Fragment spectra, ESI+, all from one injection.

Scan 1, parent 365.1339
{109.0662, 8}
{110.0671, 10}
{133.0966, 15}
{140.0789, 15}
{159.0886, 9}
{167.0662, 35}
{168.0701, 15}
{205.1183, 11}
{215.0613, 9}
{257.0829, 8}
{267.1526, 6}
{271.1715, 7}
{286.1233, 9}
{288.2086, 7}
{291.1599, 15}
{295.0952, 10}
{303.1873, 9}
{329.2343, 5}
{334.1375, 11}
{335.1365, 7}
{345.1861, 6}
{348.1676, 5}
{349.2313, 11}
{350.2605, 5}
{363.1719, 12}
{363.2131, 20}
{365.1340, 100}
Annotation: Ion formula C20H22NaO5+; adduct and structure open. Another ion of the same compound would help confirm this. Elutes at 4.2 min.

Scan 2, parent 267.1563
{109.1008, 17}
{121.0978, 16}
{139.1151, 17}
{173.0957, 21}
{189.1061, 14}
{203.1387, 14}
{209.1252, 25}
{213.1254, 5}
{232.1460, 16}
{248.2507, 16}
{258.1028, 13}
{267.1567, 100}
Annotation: Best ion formula, uncertain: C13H24NaO4+. Elutes at 4.3 min.

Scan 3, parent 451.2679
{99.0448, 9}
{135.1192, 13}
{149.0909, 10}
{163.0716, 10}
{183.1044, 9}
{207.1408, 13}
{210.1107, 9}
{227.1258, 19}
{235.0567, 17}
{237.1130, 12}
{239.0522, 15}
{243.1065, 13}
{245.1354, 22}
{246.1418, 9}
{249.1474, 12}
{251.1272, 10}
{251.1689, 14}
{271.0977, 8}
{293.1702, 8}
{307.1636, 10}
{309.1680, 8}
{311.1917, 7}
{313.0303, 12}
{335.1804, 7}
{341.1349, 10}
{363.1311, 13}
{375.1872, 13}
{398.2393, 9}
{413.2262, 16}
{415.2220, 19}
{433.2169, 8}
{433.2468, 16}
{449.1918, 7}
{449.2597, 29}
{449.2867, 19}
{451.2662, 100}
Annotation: By mass alone: 149.0909 C5H13N2O3+, 99.0448 C5H7O2+. Formula: undetermined. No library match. Elutes at 4.3 min.

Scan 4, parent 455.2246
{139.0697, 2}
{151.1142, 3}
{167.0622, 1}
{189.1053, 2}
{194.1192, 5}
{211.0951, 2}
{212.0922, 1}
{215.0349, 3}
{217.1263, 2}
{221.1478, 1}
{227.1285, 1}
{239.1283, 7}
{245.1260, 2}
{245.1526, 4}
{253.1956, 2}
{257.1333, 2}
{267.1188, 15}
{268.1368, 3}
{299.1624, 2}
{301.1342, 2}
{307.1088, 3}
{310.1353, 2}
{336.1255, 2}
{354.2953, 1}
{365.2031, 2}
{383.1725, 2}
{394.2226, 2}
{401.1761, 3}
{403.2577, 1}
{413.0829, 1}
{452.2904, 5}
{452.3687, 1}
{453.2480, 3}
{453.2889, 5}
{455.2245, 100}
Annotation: Ion formula C21H36NaO9+; adduct and structure open. Another ion of the same compound would help confirm this. Elutes at 4.3 min.

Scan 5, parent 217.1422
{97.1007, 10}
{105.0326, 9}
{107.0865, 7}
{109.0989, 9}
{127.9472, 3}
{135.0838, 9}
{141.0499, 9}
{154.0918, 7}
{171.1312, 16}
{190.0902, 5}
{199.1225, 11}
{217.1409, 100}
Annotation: By mass alone: 97.1007 C7H13+. Formula: undetermined. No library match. Elutes at 4.3 min.

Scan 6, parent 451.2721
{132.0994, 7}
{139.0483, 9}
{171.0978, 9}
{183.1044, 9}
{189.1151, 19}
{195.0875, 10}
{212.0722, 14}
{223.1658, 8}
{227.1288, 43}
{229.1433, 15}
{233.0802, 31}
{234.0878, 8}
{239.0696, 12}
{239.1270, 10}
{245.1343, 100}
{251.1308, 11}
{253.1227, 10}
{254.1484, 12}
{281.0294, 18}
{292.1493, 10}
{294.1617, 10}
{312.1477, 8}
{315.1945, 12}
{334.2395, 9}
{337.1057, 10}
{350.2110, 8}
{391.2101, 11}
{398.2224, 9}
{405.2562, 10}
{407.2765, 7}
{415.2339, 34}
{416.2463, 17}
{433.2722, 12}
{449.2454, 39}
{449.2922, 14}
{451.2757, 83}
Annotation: Best ion formula, uncertain: C21H40NO9+. The selected precursor is its M+1 isotope peak. Elutes at 4.3 min.

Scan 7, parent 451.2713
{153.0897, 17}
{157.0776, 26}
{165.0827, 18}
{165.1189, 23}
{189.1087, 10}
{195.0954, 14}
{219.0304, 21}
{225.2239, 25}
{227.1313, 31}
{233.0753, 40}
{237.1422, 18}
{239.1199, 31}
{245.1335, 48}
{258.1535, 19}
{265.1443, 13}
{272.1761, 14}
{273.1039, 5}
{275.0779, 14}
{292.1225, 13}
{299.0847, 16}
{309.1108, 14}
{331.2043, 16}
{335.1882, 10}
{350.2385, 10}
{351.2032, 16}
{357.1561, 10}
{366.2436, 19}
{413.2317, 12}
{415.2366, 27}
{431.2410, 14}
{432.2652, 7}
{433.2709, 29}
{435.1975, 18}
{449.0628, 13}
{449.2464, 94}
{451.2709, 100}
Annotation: Best ion formula, uncertain: C21H40NO9+. The selected precursor is its M+1 isotope peak. Elutes at 4.3 min.

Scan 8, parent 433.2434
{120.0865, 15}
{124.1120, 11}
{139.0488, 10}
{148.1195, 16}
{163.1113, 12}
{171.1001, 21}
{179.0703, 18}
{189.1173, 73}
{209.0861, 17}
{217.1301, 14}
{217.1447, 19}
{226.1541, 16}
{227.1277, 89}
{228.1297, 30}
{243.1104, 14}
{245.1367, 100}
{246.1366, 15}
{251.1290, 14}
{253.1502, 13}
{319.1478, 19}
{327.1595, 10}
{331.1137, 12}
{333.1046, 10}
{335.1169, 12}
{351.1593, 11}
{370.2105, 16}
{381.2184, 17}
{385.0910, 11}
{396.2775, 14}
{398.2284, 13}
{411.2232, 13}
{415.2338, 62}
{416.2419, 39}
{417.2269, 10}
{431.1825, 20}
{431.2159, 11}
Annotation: Ion formula C21H37O9+; adduct and structure open. This scan alone may not settle the call. Elutes at 4.3 min.

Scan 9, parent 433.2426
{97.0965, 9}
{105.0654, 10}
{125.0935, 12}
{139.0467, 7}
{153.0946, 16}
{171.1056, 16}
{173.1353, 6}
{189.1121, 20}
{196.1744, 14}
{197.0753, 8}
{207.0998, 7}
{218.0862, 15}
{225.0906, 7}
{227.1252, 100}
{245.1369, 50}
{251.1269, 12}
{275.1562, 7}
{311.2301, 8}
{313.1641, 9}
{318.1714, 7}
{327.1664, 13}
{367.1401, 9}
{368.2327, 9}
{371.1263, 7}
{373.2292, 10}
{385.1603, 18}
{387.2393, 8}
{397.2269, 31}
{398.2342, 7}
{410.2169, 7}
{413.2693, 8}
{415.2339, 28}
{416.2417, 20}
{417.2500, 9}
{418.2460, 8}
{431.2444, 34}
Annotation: Best ion formula, uncertain: C21H37O9+. Some main peaks are unassigned, so the spectrum may be mixed. Elutes at 4.4 min.

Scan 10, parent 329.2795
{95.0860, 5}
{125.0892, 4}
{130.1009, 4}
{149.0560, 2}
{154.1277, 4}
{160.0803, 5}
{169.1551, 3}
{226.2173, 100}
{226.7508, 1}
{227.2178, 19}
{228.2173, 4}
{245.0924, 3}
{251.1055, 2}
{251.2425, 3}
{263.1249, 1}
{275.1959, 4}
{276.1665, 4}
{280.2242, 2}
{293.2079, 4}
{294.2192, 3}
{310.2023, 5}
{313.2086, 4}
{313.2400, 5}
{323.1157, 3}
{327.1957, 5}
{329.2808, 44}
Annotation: C18H37N2O3+; most likely C18H36N2O3 as [M+H]+. No structure assigned. This scan alone may not settle the call. (p = 0.75). Elutes at 4.4 min.
Peak assignments: 95.0860 C7H11+ | 226.2173 C14H28NO+ | 329.2808 precursor

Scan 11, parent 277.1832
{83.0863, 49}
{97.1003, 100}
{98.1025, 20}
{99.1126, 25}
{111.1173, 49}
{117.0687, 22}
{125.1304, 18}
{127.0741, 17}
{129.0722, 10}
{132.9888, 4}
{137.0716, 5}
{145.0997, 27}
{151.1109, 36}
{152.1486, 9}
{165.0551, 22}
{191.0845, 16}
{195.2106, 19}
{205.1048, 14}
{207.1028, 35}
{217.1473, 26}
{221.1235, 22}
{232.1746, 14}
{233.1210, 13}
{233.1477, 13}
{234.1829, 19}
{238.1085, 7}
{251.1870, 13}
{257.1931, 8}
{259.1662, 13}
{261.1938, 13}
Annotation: C14H29O3S+; most likely C14H28O3S as [M+H]+. No structure assigned. This scan alone may not settle the call. (p = 0.73). Elutes at 4.4 min.
Chance of each structure: sodium-tetradecyl-sulfate, CCCCC(CC)CCC(CC(C)C)OS(=O)(=O)O as [M+H-H2O]+ (0.17) | 4,4-bis(2-methylpropyl)cyclohexane-1-sulfonic acid, CC(C)CC1(CC(C)C)CCC(S(=O)(=O)O)CC1 as [M+H]+ (0.04) | not listed (0.79)
Peak assignments: 83.0863 C6H11+ | 97.1003 C7H13+ | 111.1173 C8H15+ | 117.0687 C9H9+ | 127.0741 C7H11O2+ | 129.0722 C7H13S+ | 145.0997 C11H13+ | 151.1109 C10H15O+ | 195.2106 C14H27+ | 233.1210 C11H21O3S+

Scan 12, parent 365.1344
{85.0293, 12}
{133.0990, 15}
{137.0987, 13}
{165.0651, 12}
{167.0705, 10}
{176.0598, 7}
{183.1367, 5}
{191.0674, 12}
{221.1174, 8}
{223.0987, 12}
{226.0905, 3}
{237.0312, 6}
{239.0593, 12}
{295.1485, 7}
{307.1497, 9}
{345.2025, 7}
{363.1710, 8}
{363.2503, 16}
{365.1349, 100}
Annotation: Best ion formula, uncertain: C20H22NaO5+. Another ion of the same compound would help confirm this. Elutes at 4.4 min.

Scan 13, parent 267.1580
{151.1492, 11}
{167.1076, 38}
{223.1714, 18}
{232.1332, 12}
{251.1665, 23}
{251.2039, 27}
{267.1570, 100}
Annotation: Best ion formula, uncertain: C15H23O4+. Elutes at 4.5 min.

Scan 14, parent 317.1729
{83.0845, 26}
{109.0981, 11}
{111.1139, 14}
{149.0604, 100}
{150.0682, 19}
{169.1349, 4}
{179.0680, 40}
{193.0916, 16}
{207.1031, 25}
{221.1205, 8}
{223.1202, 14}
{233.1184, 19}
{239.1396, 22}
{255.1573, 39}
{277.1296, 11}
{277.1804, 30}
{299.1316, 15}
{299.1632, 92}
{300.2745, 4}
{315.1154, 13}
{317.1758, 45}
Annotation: Best ion formula, uncertain: C19H25O4+. This scan alone may not settle the call. (p = 0.87). Elutes at 4.5 min.
Peak assignments: 83.0845 C6H11+ | 149.0604 C9H9O2+ | 233.1184 C14H17O3+ | 299.1632 C19H23O3+ | 317.1758 precursor

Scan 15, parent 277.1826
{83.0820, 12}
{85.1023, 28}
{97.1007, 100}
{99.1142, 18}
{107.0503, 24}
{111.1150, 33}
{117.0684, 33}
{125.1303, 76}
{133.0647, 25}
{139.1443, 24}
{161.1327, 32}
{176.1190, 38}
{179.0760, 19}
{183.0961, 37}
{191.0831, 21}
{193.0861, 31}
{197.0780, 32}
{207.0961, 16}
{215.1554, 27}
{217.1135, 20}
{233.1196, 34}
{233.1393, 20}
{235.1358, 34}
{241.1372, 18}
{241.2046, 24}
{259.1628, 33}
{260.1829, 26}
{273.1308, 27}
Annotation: Best ion formula, uncertain: C14H29O3S+. Elutes at 4.5 min.

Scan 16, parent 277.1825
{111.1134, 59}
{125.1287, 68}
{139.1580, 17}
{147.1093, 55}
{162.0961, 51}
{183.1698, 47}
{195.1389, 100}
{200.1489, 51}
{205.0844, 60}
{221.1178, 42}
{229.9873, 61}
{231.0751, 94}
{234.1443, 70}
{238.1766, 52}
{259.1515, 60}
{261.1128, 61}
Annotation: Best ion formula, uncertain: C14H29O3S+. This scan alone may not settle the call. Some main peaks are unassigned, so the spectrum may be mixed. Elutes at 4.5 min.

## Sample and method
Organism: Homo sapiens
MS platform: maXis
Study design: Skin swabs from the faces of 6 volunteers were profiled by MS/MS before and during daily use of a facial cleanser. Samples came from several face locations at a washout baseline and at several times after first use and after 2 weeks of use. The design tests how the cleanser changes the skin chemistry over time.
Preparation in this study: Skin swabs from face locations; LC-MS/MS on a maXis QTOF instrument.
Time: day 1, 0 hours after first use
Material: facial skin swab
Treatment: Colgate facial cleanser
Dataset: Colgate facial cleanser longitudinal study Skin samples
